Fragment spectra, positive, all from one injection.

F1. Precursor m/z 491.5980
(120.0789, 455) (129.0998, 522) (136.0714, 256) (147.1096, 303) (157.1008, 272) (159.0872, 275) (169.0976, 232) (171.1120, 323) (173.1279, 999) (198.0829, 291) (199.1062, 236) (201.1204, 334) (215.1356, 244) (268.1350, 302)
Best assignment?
By mass alone: 157.1008 C12H13+. Formula: undetermined. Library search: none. RT = 3.3 min

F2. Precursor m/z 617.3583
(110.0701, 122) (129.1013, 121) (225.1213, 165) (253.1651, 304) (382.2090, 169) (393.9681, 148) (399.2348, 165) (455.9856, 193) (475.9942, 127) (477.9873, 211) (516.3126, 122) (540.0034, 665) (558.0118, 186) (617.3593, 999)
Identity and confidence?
Ion C26H49N8O9+, likely [M+H]+ of C26H48N8O9; structure open. RT = 3.1 min

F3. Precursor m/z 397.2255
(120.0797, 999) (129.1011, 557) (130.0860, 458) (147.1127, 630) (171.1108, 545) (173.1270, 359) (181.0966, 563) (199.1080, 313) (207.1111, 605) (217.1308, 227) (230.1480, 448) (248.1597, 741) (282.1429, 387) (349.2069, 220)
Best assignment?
Formula: undetermined. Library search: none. RT = 3.5 min

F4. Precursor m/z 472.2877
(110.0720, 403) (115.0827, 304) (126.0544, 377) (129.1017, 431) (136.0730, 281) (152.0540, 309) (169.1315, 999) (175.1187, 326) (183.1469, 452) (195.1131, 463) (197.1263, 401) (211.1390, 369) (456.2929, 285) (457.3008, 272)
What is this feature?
Formula: undetermined. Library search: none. RT = 3.1 min

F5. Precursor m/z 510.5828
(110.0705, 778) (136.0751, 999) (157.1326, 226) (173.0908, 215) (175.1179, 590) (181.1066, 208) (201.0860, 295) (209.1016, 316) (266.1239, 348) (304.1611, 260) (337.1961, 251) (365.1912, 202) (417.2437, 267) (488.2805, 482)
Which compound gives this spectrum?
Formula: undetermined. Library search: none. RT = 3.2 min

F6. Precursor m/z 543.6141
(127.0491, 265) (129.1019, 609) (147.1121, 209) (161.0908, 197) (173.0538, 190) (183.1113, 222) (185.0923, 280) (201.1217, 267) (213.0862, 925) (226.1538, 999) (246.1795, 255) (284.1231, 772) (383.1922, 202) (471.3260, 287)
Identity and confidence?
By mass alone: 173.0538 C6H9N2O4+, 161.0908 C6H13N2O3+. Formula: undetermined. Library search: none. RT = 3.5 min

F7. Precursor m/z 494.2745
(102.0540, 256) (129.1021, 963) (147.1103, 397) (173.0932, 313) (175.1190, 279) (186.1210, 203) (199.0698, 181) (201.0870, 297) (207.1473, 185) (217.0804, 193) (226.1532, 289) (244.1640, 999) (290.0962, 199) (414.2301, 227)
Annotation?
By mass alone: 102.0540 C4H8NO2+. Formula: undetermined. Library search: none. RT = 3.5 min

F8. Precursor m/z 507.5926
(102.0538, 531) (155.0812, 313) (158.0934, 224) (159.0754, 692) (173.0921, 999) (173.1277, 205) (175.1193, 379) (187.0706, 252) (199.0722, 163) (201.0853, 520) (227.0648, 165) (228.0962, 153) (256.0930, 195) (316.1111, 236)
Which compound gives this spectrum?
By mass alone: 102.0538 C4H8NO2+. Formula: undetermined. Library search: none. RT = 3.3 min

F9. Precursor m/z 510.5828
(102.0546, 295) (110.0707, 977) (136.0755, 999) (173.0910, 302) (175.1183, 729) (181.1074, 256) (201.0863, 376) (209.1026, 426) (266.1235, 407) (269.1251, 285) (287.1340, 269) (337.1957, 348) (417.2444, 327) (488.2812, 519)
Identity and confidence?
By mass alone: 102.0546 C4H8NO2+. Formula: undetermined. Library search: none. RT = 3.2 min

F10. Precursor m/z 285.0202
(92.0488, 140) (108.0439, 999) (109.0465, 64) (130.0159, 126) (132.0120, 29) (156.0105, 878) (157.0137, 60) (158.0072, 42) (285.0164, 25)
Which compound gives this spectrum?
[M+H]+ of C10H9ClN4O2S, probably Sulfachloropyridazine, Nc1ccc(S(=O)(=O)Nc2ccc(Cl)nn2)cc1. Confidence 0.78. RT = 3.4 min.
Candidates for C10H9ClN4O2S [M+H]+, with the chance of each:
  Sulfachloropyridazine, Nc1ccc(S(=O)(=O)Nc2ccc(Cl)nn2)cc1 (0.78)
  Sulfaclozine, Nc1ccc(S(=O)(=O)Nc2cncc(Cl)n2)cc1 (0.04)
  none of these (0.18)
Peak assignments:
  156.0105: C6H6NO2S+ (piece *S(=O)(=O)c1ccc(N)cc1)
  130.0159: C4H5ClN3+ (piece *Nc1ccc(Cl)nn1)
  108.0439: C6H6NO+
  92.0488: C6H6N+ (piece *c1ccc(N)cc1)

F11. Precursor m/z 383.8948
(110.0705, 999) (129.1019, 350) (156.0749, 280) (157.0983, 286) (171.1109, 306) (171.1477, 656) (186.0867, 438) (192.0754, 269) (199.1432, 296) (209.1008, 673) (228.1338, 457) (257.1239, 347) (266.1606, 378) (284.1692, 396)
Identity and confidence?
Formula: undetermined. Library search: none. RT = 3.3 min

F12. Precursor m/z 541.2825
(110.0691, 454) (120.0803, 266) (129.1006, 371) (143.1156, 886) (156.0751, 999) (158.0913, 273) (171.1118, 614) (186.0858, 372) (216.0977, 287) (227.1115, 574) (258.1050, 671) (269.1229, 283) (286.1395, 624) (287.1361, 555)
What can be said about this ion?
Formula: undetermined. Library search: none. RT = 3.4 min

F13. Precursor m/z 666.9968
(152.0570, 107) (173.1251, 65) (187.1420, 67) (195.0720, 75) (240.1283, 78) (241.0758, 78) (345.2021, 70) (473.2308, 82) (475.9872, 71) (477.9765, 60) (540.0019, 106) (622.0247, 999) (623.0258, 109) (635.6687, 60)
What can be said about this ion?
Formula: undetermined. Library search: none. RT = 2.7 min

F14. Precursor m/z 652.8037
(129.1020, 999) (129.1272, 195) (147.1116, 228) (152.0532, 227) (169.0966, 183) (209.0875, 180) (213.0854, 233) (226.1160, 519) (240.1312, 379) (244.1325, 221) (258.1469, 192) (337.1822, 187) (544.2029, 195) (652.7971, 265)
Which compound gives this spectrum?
By mass alone: 147.1116 C6H15N2O2+. Formula: undetermined. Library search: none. RT = 3.2 min

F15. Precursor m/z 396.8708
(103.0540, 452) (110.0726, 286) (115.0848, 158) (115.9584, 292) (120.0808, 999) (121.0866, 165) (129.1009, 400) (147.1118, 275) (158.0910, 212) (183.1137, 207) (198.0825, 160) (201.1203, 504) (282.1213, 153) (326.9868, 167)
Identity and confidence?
By mass alone: 147.1118 C6H15N2O2+, 103.0540 C8H7+. Formula: undetermined. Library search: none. RT = 3.1 min

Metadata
Organism or sample type: Homo sapiens
MS platform: maXis
Material: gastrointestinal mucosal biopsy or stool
Method: aqueous extract, maXis
Title: Human dataset
MassIVE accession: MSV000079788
